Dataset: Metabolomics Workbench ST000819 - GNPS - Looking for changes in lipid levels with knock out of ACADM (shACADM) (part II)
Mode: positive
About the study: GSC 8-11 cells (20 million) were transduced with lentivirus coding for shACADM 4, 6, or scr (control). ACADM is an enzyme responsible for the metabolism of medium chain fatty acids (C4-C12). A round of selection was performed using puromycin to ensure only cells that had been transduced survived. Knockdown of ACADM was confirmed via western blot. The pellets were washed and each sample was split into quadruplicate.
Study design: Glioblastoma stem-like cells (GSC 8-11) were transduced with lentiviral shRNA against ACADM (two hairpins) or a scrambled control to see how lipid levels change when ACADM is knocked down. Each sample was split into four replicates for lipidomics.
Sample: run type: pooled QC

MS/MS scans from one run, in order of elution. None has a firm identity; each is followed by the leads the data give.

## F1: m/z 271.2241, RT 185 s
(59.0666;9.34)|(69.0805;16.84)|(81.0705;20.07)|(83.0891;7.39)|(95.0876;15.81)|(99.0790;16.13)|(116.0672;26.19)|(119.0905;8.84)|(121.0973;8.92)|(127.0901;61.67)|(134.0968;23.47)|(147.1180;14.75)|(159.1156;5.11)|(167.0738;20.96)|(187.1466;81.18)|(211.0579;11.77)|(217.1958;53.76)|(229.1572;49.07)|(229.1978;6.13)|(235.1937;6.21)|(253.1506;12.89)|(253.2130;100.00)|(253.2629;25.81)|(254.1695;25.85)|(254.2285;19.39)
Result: Composition C16H31O3+; not identified further. This scan alone may not settle the call.

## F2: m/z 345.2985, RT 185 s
(57.0734;4.90)|(71.0878;4.80)|(81.0720;5.19)|(83.0899;2.39)|(85.1023;3.49)|(95.0869;6.48)|(109.1015;3.24)|(137.1314;2.67)|(235.2401;2.94)|(253.2518;22.83) = C17H33O+ loss of C3H8O3|(271.2597;5.78)|(286.1737;2.12)|(327.2246;2.27)|(327.2885;100.00) = C20H39O3+ loss of H2O|(328.0806;18.54)|(328.2556;2.78)|(345.2969;38.43) = precursor
Result: Ion C20H41O4+, likely [M+H]+ of C20H40O4; structure open. This scan alone may not settle the call. (p = 0.74)

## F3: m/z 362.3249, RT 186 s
(57.0743;3.35)|(71.0882;3.66)|(85.1034;2.58)|(95.0874;3.27)|(109.1023;2.29)|(123.1170;2.43)|(253.2525;24.44) = C17H33O+|(271.2627;5.81) = C17H35O2+ loss of C3H9NO2|(327.2896;100.00) = C20H39O3+ loss of H2O + NH3|(345.2999;56.20) = C20H41O4+ loss of NH3|(362.3260;17.29) = precursor
Result: Likely the lipid MG 17:0 (C20H40O4, [M+NH4]+). (p = 0.83)

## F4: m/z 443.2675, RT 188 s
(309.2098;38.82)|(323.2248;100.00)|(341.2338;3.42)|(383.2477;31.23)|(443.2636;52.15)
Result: Precursor loses C2H4O2 to 383.2477. Candidate ion formulas, none certain: C21H39N4O4S+ 0.08. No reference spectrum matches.

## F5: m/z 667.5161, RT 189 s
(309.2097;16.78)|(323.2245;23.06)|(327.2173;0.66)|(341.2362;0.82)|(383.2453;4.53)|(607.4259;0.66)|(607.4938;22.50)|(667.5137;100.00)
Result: Candidate ion formulas, none certain: C36H77O6P2+ 0.27. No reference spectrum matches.

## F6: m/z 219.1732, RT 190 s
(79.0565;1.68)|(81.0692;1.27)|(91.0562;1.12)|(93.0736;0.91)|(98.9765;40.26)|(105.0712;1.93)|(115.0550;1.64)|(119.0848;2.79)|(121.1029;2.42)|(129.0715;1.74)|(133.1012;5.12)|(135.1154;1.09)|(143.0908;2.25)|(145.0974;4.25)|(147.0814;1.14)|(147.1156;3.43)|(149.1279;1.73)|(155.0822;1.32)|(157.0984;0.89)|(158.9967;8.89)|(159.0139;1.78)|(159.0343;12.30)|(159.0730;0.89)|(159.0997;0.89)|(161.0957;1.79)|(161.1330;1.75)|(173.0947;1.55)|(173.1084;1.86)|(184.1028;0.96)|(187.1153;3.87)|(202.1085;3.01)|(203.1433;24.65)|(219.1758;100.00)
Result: Tentative composition C15H23O+. The call may need more than this one scan.

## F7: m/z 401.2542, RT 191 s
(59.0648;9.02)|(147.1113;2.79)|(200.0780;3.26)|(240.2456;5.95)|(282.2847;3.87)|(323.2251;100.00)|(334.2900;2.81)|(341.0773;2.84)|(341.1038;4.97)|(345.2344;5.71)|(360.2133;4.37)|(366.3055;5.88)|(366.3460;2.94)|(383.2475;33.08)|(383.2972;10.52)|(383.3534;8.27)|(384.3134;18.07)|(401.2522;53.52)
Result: Precursor loses H2O to 383.2475. Candidate ion formulas, none certain: C27H33N2O+ 0.31. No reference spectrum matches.

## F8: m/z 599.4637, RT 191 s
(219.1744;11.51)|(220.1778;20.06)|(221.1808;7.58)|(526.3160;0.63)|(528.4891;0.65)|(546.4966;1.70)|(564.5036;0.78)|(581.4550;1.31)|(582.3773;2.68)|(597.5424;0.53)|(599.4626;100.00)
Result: Tentative composition C36H64NaO5+. This ion alone may not settle the call.
